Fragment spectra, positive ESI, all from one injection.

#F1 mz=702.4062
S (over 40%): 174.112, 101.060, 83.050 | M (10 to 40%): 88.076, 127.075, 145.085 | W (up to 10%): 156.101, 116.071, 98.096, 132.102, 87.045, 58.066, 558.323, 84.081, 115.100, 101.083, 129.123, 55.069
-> Likely Turimycin, COC1C(O)CC(=O)OC(C)CC=CC=CC(O)C(C)CC(CC=O)C1OC1OC(C)C(OC2CC(C)(O)C(O)C(C)O2)C(N(C)C)C1O (C35H59NO13, [M+H]+). Likely class: Organooxygen compounds. (p = 0.78). Retention 319 s.
Peaks: 58.066: C3H8N+ | 83.050: C5H7O+ | 84.081: C5H10N+ | 87.045: C4H7O2+ | 88.076: C4H10NO+ | 98.096: C6H12N+ | 101.060: C5H9O2+ | 116.071: C5H10NO2+ | 127.075: C7H11O2+ | 132.102: C6H14NO2+ | 145.085: C7H13O3+ from *C1CC(C)(O)C(O)C(C)O1 | 156.101: C8H14NO2+ | 174.112: C8H16NO3+
Structure candidates for C35H59NO13 [M+H]+, most likely first: Turimycin, COC1C(O)CC(=O)OC(C)CC=CC=CC(O)C(C)CC(CC=O)C1OC1OC(C)C(OC2CC(C)(O)C(O)C(C)O2)C(N(C)C)C1O: 0.78 | other: 0.22

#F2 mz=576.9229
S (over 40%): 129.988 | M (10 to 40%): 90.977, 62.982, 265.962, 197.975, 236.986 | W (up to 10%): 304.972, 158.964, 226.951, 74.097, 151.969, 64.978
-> Reads as inorganic or metal-containing ion. (p = 0.80). Retention 761 s.

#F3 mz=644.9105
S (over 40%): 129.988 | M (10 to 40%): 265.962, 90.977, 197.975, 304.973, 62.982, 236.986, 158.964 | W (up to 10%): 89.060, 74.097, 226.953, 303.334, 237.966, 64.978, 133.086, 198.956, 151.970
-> Reads as inorganic or metal-containing ion. (p = 0.80). Retention 752 s.

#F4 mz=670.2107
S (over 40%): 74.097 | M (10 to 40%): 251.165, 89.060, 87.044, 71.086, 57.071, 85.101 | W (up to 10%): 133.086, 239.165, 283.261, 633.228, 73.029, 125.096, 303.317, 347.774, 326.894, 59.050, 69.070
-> By mass alone: 133.086 C6H13O3+, 89.060 C4H9O2+, 87.044 C4H7O2+, 85.101 C6H13+. Possible markers: 89.060 (polyethylene glycol unit). Retention 662 s.

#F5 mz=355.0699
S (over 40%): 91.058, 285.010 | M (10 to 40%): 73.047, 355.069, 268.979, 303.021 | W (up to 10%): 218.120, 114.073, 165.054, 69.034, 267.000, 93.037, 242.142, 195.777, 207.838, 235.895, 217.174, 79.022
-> Reads as siloxane background ion. (p = 0.95). Retention 849 s.

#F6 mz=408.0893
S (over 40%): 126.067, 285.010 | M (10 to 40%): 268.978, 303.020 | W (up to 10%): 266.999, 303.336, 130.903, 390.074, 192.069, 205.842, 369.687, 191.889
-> Reads as siloxane background ion. (p = 0.95). Retention 849 s.

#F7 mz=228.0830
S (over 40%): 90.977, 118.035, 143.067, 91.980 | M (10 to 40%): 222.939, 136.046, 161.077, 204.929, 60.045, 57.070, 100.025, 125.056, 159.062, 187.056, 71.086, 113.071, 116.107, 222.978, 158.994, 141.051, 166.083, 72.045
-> By mass alone: 116.107 C6H14NO+, 72.045 C3H6NO+, 71.086 C5H11+. Retention 32 s.

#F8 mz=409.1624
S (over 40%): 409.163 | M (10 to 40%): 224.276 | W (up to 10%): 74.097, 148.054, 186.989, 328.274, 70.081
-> Best ion formula, uncertain: C22H26NaO6+. Another ion of the same compound would help confirm this. Retention 501 s.

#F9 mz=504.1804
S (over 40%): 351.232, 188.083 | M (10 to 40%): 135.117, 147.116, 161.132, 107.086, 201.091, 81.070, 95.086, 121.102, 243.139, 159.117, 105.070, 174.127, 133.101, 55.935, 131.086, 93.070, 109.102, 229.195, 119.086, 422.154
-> By mass alone: 174.127 C12H16N+, 161.132 C12H17+, 159.117 C12H15+, 135.117 C10H15+, 133.101 C10H13+, 131.086 C10H11+, 119.086 C9H11+, 109.102 C8H13+, 107.086 C8H11+, 105.070 C8H9+, 95.086 C7H11+, 93.070 C7H9+, 81.070 C6H9+. Tentative formulas, best first: C24H30N3O7S+, score 0.09. Retention 477 s.

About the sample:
MS platform: Q Exactive HF
Preparation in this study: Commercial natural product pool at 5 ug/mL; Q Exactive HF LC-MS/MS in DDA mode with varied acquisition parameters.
Sample: method: DDA, AGC target 1E6; material: commercial natural products pool; dose: 5 ug/mL
Study: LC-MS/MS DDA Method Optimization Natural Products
Keywords: Natural compounds, Parameters, DDA
